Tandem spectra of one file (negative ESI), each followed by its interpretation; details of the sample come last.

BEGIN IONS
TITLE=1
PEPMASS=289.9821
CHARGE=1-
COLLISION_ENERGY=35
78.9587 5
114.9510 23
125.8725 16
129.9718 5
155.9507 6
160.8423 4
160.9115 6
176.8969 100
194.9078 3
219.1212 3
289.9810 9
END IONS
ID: Likely inorganic or metal-containing ion. RT 2.1 min.

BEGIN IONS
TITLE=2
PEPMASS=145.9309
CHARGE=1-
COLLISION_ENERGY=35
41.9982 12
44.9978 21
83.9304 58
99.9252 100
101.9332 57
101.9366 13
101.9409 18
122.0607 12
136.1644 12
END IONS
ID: Likely inorganic or metal-containing ion. RT 2.2 min.

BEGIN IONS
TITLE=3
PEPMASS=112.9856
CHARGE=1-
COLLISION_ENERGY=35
44.9977 46
68.9953 100 CF3- (loss of CO2)
END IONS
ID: [M-H]- of C2HF3O2, probably Trifluoroacetic acid, O=C(O)C(F)(F)F. Likely class: Carboxylic acids and derivatives. RT 2.1 min.
Candidates for C2HF3O2 [M-H]-, with the chance of each: Trifluoroacetic acid, O=C(O)C(F)(F)F (81%); something else (19%)

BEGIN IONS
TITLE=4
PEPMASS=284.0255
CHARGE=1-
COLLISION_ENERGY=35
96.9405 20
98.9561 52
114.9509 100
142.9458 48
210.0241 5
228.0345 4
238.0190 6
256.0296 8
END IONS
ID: Likely inorganic or metal-containing ion. RT 2.1 min.

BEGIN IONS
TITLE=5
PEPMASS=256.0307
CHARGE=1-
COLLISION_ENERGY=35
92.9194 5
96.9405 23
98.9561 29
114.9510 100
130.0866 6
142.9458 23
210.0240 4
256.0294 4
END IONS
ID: Likely inorganic or metal-containing ion. RT 2.1 min.

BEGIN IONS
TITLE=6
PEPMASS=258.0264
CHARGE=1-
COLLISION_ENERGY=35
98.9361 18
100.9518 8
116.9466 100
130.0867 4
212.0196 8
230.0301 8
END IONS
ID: Likely inorganic or metal-containing ion. RT 2.1 min.

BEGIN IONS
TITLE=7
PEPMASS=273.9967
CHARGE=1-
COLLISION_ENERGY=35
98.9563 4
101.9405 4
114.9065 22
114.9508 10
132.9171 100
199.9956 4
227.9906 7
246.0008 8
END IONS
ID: Likely inorganic or metal-containing ion. RT 2.1 min.

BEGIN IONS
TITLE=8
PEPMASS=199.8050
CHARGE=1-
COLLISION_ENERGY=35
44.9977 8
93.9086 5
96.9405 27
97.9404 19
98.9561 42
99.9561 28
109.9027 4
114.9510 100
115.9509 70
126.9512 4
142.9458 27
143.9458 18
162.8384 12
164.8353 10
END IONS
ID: Likely inorganic or metal-containing ion. The spectrum may be mixed. RT 2.3 min.

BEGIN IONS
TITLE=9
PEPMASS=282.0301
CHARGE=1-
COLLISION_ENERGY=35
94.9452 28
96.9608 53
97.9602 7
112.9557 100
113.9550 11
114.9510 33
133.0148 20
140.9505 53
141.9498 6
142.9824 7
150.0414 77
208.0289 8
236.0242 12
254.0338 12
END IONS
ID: Likely inorganic or metal-containing ion. RT 2.1 min.

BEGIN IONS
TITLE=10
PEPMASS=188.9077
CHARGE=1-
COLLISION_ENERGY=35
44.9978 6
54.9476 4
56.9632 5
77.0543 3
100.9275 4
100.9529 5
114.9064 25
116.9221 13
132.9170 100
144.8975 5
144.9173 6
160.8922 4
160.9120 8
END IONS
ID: Likely inorganic or metal-containing ion. RT 2.3 min.

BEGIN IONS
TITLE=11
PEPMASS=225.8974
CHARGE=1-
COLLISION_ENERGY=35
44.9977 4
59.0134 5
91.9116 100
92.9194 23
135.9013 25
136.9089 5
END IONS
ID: Likely inorganic or metal-containing ion. RT 2.1 min.

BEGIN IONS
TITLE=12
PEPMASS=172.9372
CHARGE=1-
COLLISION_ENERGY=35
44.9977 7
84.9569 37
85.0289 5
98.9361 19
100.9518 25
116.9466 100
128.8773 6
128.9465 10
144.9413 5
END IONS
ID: Likely inorganic or metal-containing ion. RT 2.1 min.

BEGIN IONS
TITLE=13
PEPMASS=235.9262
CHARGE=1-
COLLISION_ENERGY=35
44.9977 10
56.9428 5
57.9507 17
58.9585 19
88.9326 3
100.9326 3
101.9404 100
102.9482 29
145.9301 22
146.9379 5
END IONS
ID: Likely inorganic or metal-containing ion. RT 2.2 min.

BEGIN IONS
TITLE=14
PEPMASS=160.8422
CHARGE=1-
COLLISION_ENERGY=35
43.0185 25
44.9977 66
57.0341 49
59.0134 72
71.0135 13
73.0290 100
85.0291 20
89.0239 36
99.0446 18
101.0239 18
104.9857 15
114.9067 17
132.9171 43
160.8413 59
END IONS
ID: Formula: undetermined. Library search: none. The spectrum may be mixed. RT 2.2 min.

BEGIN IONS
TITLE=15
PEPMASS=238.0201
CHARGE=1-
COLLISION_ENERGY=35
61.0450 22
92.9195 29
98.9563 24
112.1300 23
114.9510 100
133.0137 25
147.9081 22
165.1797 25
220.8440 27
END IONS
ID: Likely inorganic or metal-containing ion. RT 2.1 min.

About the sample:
Organism: Homo sapiens
Mass spectrometer: Thermo Orbitrap Fusion Lumos Tribrid
Preparation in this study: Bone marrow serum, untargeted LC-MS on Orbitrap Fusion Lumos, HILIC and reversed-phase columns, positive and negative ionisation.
Time: day 28 after CAR T infusion
Method: reversed-phase negative
Material: bone marrow serum
Clinical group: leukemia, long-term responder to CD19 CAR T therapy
Treatment: CD19 CAR T cell therapy
Study: Immunometabolic determinants of long-term response in bone marrow of the leukemia patients receiving CD19 CAR T cell therapy
Accession: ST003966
